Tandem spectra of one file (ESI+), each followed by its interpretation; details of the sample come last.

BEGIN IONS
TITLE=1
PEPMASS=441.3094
116.071 351 C5H10NO2+
120.082 209 C8H10N+
136.071 190 C3H10N3O3+
177.164 190 C13H21+
185.165 999 C10H21N2O+
200.178 174
213.159 519 C11H21N2O2+
229.075 193
229.153 468 C11H21N2O3+
254.923 190
323.892 190
355.224 174 C18H31N2O5+ loss of C4H10N2
356.895 183
359.147 212
END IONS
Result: C22H41N4O5+; most likely C22H40N4O5 as [M+H]+. No structure assigned. This scan alone may not settle the call. (p = 0.89). Eluted at 210 s.

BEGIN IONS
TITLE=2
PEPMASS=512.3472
116.071 233 C5H10NO2+
117.073 93
143.118 211 C7H15N2O+
171.113 999 C8H15N2O2+
172.118 183
199.176 119
229.152 169 C11H21N2O3+
239.175 356 C13H23N2O2+
284.197 646 C14H26N3O3+
322.977 101
379.248 116
397.291 125
418.213 101
510.309 135
END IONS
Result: C25H46N5O6+; most likely C25H45N5O6 as [M+H]+. No structure assigned. This scan alone may not settle the call. (p = 0.79). Eluted at 215 s.

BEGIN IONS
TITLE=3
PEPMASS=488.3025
211.149 19 C16H19+
213.162 16
214.161 16 C15H20N+
227.144 18 C16H19O+
320.246 15 C16H34NO5+
337.248 36 C22H34NaO+
412.282 28
413.265 103 C24H38NaO4+ loss of C2H5NO2
414.267 43
452.286 17
470.288 73 C26H41NNaO5+ loss of H2O
471.290 16
474.255 14
488.298 999 precursor
END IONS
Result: [M+Na]+ of C26H43NO6; a weak lead is glycocholic acid, CC(CCC(=O)NCC(=O)O)C1CCC2C3C(O)CC4CC(O)CCC4(C)C3CC(O)C12C or something close to it. Class: Steroids and steroid derivatives. (p = 0.68). Eluted at 282 s.

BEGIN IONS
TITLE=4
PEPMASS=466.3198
158.081 338 C7H12NO3+ from *C(C)CCC(=O)NCC(=O)O
209.133 354 C16H17+
213.164 207 C16H21+
225.164 151 C17H21+
227.141 385 C16H19O+
229.157 187 C16H21O+
243.173 193 C17H23O+
295.241 199
319.243 308 C24H31+
320.248 164
337.251 855 C24H33O+
338.256 170
412.284 999 C26H38NO3+ loss of 3 H2O
413.286 347
END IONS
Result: [M+H]+ of C26H43NO6, probably glycocholic acid, CC(CCC(=O)NCC(=O)O)C1CCC2C3C(O)CC4CC(O)CCC4(C)C3CC(O)C12C. Class: Steroids and steroid derivatives. (p = 0.85). Eluted at 284 s.
Structure candidates for C26H43NO6 [M+H]+, most likely first: glycocholic acid, CC(CCC(=O)NCC(=O)O)C1CCC2C3C(O)CC4CC(O)CCC4(C)C3CC(O)C12C (0.85); not listed (0.15)

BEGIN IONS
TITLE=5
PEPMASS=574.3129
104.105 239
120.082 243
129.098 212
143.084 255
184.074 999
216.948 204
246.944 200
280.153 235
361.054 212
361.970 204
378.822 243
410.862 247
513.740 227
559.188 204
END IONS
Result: Tentative composition C28H49NO9P+. Eluted at 292 s.

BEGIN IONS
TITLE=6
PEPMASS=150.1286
107.071 21
107.087 21
120.080 159 C8H10N+ loss of C2H6
121.086 45
122.091 20
123.099 21
134.096 466 C9H12N+ loss of CH4
134.941 24
135.104 999
136.106 94
150.128 106 precursor
END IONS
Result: Tentative composition C10H16N+. (p = 0.90). Eluted at 294 s.

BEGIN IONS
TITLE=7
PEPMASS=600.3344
131.085 131 C10H11+
163.153 63
183.168 61
184.073 999 C5H15NO4P+
185.077 95
195.108 72
257.208 110 C15H29O3+
345.051 73
350.171 61 C15H29NO6P+
376.196 62
423.024 63
441.786 63
461.767 61
498.011 62
END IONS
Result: Tentative composition C30H51NO9P+. This scan alone may not settle the call. (p = 0.75). Eluted at 302 s.

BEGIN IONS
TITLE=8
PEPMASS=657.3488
99.043 218 C5H7O2+
119.084 247 C9H11+
127.038 386 C6H7O3+
135.117 230 C10H15+
145.048 402 C6H9O4+
147.115 259
149.130 201
161.132 375 C12H17+
183.068 226
201.078 193 C9H13O5+
241.192 247
259.209 180
333.243 999 C21H33O3+
334.238 191
END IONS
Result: Tentative composition C33H53O13+. (p = 0.59). Eluted at 327 s.

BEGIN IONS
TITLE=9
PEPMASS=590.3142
119.085 310 C9H11+
129.053 248 C6H9O3+
133.097 211
173.019 320 C3H10O6P+
181.084 211 C10H13O3+
184.072 850 C5H15NO4P+
313.249 242 C22H33O+
331.260 369 C22H35O2+
387.291 999 C25H39O3+
405.303 798 C25H41O4+
418.295 400 C25H40NO4+
468.253 819 C24H39NO6P+
503.273 602 C25H44O8P+ loss of C3H5NO2
505.272 270
END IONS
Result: C28H49NO10P+; most likely C28H48NO10P as [M+H]+. No structure assigned. This scan alone may not settle the call. (p = 0.82). Eluted at 333 s.
Structure candidates for C28H48NO10P [M+H]+, most likely first: CCCCCc1oc(C=CCCCCCCCCC(=O)OCC(O)COP(=O)(O)OCC(N)C(=O)O)c(C)c1C (in silico) (0.13); not listed (0.87)

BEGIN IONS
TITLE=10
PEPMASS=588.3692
104.107 253 C5H14NO+
133.105 71
169.112 82
184.072 999 C5H15NO4P+
184.101 86
185.073 88
187.114 85
313.255 72 C22H33O+
331.268 95
348.282 91
369.105 72
387.289 287 C25H39O3+
434.103 72
588.366 105 precursor
END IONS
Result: A weak lead: PC 22:3, C30H54NO8P, [M+H]+. This scan alone may not settle the call. (p = 0.67). Eluted at 336 s.

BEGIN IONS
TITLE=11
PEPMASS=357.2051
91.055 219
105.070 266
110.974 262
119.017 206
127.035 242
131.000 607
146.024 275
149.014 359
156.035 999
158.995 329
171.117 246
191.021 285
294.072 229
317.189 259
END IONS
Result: Tentative composition C20H30NaO4+. Another ion of the same compound would help confirm this. Much of the strong signal is not assigned to this ion. Eluted at 340 s.

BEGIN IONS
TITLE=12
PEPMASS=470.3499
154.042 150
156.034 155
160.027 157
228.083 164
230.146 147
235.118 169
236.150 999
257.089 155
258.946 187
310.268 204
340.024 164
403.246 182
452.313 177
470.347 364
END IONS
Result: Tentative composition C26H48NO6+. This scan alone may not settle the call. Much of the strong signal is not assigned to this ion. Eluted at 349 s.

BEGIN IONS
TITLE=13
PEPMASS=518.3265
104.108 284 C5H14NO+
124.999 142 C2H6O4P+
132.092 33
136.127 37
184.073 999 C5H15NO4P+
185.076 68
186.082 42
204.937 37
276.133 33
293.131 34
319.055 34
335.258 35
500.310 92 C26H47NO6P+ loss of H2O
518.320 83 precursor
END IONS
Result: A weak lead: LPC 18:3, C26H48NO7P, [M+H]+. (p = 0.58). Eluted at 351 s.

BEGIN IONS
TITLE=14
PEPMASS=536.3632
104.107 516 C5H14NO+
105.109 73
132.102 191 C6H14NO2+
135.114 54
256.907 53
257.012 51
337.124 50
348.119 52
361.131 52
421.132 75
505.841 56
520.375 62
534.258 52
536.360 999 precursor
END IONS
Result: [M+H]+ of C30H49NO7; a weak lead is LDGCC 20:5, CCC=CCC=CCC=CCC=CCC=CCCCC(=O)OCC(O)COC(OCC[N+](C)(C)C)C(=O)[O-] or something close to it. This scan alone may not settle the call. (p = 0.66). Eluted at 357 s.
Structure candidates for C30H49NO7 [M+H]+, most likely first: LDGCC 20:5, CCC=CCC=CCC=CCC=CCC=CCCCC(=O)OCC(O)COC(OCC[N+](C)(C)C)C(=O)[O-] (0.14); not listed (0.86)

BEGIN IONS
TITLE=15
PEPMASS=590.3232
146.980 999
184.075 120
331.260 81
385.268 265
386.271 208 C24H36NO3+
387.286 116
405.300 303
406.304 137
407.254 362
407.304 83
408.260 153
531.245 620 C27H41NaO7P+ loss of C3H9N
532.250 232
590.318 127 precursor
END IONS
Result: The ion is C30H50NNaO7P+. Class: Glycerophospholipids. (p = 0.94). Eluted at 362 s.

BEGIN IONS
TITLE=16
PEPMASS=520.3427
104.106 336 C5H14NO+
107.104 86
121.106 83
125.000 106 C2H6O4P+
133.061 85
166.065 142
184.074 999
185.081 119 C9H13O4+
275.130 82
277.137 88
415.280 83
443.249 107
502.330 110 C26H49NO6P+ loss of H2O
520.342 165 precursor
END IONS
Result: A weak lead: LPC 18:2, C26H50NO7P, [M+H]+. (p = 0.58). Eluted at 364 s.

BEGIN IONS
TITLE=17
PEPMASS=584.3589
167.117 117
184.070 217
240.099 106
279.198 109
382.191 98
400.357 106
412.315 125
437.047 100
464.058 102
513.299 155
525.281 999 C29H42NaO7+ loss of C3H9N
526.287 514
527.280 105
531.238 108
END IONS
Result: [M+Na]+ of C32H51NO7; a weak lead is LDGCC 22:6, CCC=CCC=CCC=CCC=CCC=CCC=CCCC(=O)OCC(O)COC(OCC[N+](C)(C)C)C(=O)[O-] or something close to it. Another ion of the same compound would help confirm this. (p = 0.61). Eluted at 366 s.

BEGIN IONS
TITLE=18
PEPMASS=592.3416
146.982 999 C2H5NaO4P+
176.990 69
208.000 98
231.161 68
387.284 408
388.292 218 C19H44NNaO3P+
405.292 109
406.297 97
409.271 205
485.259 68 C23H43NaO7P+
531.246 89
533.264 529 C27H43NaO7P+ loss of C3H9N
534.270 222
592.337 120 precursor
END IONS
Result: Probably LPC 22:5, C30H52NO7P, as [M+Na]+. This scan alone may not settle the call. (p = 0.74). Eluted at 369 s.

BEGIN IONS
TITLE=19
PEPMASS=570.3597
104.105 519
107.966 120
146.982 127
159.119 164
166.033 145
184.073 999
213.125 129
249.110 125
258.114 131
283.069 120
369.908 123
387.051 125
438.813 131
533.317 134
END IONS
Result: Probably LPC 22:5, C30H52NO7P, as [M+H]+. Eluted at 375 s.

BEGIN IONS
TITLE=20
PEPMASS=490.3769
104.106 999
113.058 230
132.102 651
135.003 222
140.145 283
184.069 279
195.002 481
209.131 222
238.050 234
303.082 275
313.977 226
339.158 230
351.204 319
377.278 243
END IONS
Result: Tentative composition C26H52NO7+. This scan alone may not settle the call. Eluted at 375 s.

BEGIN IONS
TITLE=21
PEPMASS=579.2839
94.070 53
104.105 52
115.036 69 C3H8NaO3+
131.003 50
149.021 85
230.994 168
249.009 180 C8H9O7S+
303.030 55
339.166 82 C14H27O9+
341.050 319
353.266 999
354.268 200
491.341 49
499.336 48
END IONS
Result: A weak lead: SQMG 16:0, C25H48O11S, [M+Na]+. (p = 0.59). Eluted at 379 s.

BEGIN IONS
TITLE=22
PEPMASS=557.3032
111.115 110 C8H15+
123.117 121 C9H15+
191.004 78 C2H7O10+
221.225 74 C16H29+
239.237 484 C16H31O+
240.241 136
257.249 140 C16H33O2+
313.273 999 C19H37O3+
314.275 205
331.283 78 C19H39O4+
339.164 71 C14H27O9+
451.210 101
482.361 96
494.258 72
END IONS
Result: A weak lead: SQMG 16:0, C25H48O11S, [M+H]+. (p = 0.61). Eluted at 381 s.

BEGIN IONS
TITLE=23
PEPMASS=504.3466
104.106 213 C5H14NO+
105.109 36
146.982 27
218.984 25
357.136 20
401.240 27
445.268 999 C21H43NaO6P+ loss of C3H9N
446.271 264
447.271 53
504.341 73 precursor
END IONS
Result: Tentative composition C24H52NNaO6P+. Class: Glycerophospholipids. (p = 0.59). Eluted at 382 s.

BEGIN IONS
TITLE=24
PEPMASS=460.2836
120.965 177
145.997 171 C2H6NNaO3P+
176.992 948 C3H7NaO5P+
177.993 92
192.958 99
195.001 192
210.968 101
337.270 121 C19H38NaO3+
338.275 103
346.959 61
399.225 149 C19H37NaO5P+ loss of C2H7NO
417.239 999 C19H39NaO6P+ loss of C2H5N
418.240 209
451.209 57
END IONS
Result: A weak lead: LPE O-16:1, C21H44NO6P, [M+Na]+. (p = 0.59). Eluted at 382 s.

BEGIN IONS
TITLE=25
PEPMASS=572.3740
119.088 104
121.100 154 C9H13+
133.102 94 C10H13+
146.986 95
184.072 999 C5H15NO4P+
185.068 92
279.198 98
320.089 103 C12H19NO7P+
353.080 110
371.213 97
389.301 449
390.307 141
439.135 92
511.271 107
END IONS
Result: Tentative composition C30H55NO7P+. This scan alone may not settle the call. (p = 0.77). Eluted at 387 s.

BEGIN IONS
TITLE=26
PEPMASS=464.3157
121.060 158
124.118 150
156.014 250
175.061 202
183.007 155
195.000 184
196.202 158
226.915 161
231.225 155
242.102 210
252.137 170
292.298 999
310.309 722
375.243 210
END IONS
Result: The ion is C23H47NO6P+. This scan alone may not settle the call. Eluted at 392 s.

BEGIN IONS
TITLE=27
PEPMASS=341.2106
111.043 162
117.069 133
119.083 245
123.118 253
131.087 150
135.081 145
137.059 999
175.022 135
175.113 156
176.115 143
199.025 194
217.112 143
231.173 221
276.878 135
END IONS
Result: Tentative composition C22H29O3+. Much of the strong signal is not assigned to this ion. Eluted at 413 s.

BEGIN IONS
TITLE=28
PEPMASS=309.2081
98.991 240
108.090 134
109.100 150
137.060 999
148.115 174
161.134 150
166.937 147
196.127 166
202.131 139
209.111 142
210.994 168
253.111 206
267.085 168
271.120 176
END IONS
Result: Tentative composition C18H29O4+. This scan alone may not settle the call. Much of the strong signal is not assigned to this ion. Eluted at 413 s.

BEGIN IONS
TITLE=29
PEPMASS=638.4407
121.058 78
124.993 71
133.035 84
184.072 999 C5H15NO4P+
185.076 85
206.092 82 C8H17NO3P+
280.895 70
283.929 74
289.158 70
309.143 89
373.240 254
374.253 71 C19H36NO6+
386.185 89
590.950 80
END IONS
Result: A weak lead: PS O-26:0, C32H64NO9P, [M+H]+. (p = 0.58). Eluted at 414 s.

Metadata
Sample origin: Acropora yongei
Instrument: maXis
Extract: 70% methanol
Method: C18 UPLC, positive ESI, maXis Q-TOF
Material: coral tissue extract
Title: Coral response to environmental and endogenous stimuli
Keywords: coral, bleaching, growth, ontogeny
Repository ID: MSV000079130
